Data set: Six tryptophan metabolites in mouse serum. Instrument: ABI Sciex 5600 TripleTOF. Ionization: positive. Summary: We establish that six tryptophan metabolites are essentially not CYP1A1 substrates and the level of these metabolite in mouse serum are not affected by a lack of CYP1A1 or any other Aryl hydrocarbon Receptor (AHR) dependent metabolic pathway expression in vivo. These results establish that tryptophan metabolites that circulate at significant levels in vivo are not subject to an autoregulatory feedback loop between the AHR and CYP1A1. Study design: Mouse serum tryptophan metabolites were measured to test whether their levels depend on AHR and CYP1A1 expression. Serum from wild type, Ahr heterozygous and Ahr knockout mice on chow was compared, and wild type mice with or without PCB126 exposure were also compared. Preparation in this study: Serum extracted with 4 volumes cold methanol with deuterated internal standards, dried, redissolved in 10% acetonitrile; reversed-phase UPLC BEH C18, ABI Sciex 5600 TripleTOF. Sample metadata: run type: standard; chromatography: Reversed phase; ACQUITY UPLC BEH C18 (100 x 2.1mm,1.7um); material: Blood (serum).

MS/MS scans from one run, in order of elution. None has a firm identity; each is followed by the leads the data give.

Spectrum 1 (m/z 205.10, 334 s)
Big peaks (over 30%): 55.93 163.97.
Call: Likely inorganic or metal-containing ion. A better scan would help confirm this.

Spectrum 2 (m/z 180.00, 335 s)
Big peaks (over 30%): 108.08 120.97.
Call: Likely inorganic or metal-containing ion. A better scan would help confirm this.

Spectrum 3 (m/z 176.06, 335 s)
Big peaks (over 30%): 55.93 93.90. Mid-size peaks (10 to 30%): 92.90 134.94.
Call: Likely inorganic or metal-containing ion. A better scan would help confirm this.
